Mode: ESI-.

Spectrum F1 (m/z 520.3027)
MAJOR (> 20 %): 267.2328 [C17H31O2-] 112.9842 61.9871 295.2639 [C19H35O2-] 78.9578 [O3P-] 248.9592 435.2514 [C21H40O7P- (loss of C4H7NO)] 218.1160
MINOR (≤ 20 %): 520.3090 268.2360
Call: Ion formula probably C25H47NO8P-. Another ion of the same compound would help confirm this. The spectrum may be mixed. Eluted at 608 s. CE 40.

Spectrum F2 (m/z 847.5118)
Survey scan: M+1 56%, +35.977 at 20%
MAJOR (> 20 %): 255.2325 [C16H31O2-] 423.2514
MINOR (≤ 20 %): 218.7457 78.9582 [O3P-] 255.2638 256.2345 285.1890
Call: Ion formula probably C40H81O14P2-. Another ion of the same compound would help confirm this. Eluted at 599 s. CE 40.

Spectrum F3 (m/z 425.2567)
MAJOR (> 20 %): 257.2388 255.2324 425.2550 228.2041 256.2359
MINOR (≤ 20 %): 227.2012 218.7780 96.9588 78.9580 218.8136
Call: Ion formula probably C20H40O7P-. What was isolated is the M+2 isotope of that ion. Eluted at 594 s. CE 40.

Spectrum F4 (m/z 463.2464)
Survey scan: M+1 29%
MAJOR (> 20 %): 267.2331 [C17H31O2- (loss of C5H9O6P)]
MINOR (≤ 20 %): 78.9578 [O3P-] 463.2424 [precursor] 295.2640 [C19H35O2- (loss of C3H5O6P)] 196.0372 227.2010 [C14H27O2-] 253.2171 140.0107 395.2192
Call: Tentatively the lipid PA 19:1 (C22H41O8P, [M-H]-). Eluted at 577 s. CE 40.

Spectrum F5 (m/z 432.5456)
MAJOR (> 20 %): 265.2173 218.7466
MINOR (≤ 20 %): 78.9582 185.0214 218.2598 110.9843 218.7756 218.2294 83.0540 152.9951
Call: Reads as inorganic or metal-containing ion. This scan alone may not settle the call. Eluted at 579 s. CE 40.

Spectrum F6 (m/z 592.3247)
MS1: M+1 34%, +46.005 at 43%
MAJOR (> 20 %): 267.2328 [C17H31O2-] 152.9947 [C3H6O5P-] 592.3250 [precursor] 78.9577 [O3P-]
MINOR (≤ 20 %): 217.9184 268.2372 292.0596 279.2316 96.9681 421.2355
Call: C28H51NO10P-; most likely C28H52NO10P as [M-H]-. No structure assigned. Class: Glycerophospholipids. Eluted at 578 s. CE 40.
Ranked candidates for C28H52NO10P [M-H]-: CCCCCCCC=CCCCCCCCC(=O)OCC(O)COP(=O)(O)OCC(NC(=O)CCCC)C(=O)O, p=0.28; CCCCCCCC=CCCCCCCCC(=O)NC(COP(=O)(O)OCC(O)COC(=O)CCCC)C(=O)O, p=0.07; CCCCCCCCC=CCCCCCCCC(=O)OCC(O)COP(=O)(O)OCC(NC(=O)CCC)C(=O)O, p=0.05; CCCCCCC=CCCCCCCCC(=O)OCC(O)COP(=O)(O)OCC(NC(=O)CCCCC)C(=O)O, p=0.03; other, p=0.57

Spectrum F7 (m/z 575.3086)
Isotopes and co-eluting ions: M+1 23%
MAJOR (> 20 %): 152.9947 [C3H6O5P-] 267.2328 [C17H31O2-] 575.3103 [precursor] 78.9578 [O3P-]
MINOR (≤ 20 %): 307.0698 116.9271 268.2363 218.0134 217.9859 [C6H5NO6P-] 96.9682 [H2O4P-]
Call: Ion formula probably C27H48N2O9P-. Eluted at 578 s. CE 40.

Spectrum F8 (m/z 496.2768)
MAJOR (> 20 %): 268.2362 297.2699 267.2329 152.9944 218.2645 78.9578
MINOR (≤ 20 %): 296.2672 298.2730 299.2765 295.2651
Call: Ion formula probably C23H44O9P-. What was isolated is the M+1 isotope of that ion. Eluted at 605 s. CE 40.

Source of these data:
Species: Edwardsiella tarda
MS platform: Agilent 6470A
Sample: strain: ATCC 15947; time: 5 h; medium: M9 minimal medium; treatment: control (no arginine); material: Bacterial cells; sample source: Wild-type
Dataset: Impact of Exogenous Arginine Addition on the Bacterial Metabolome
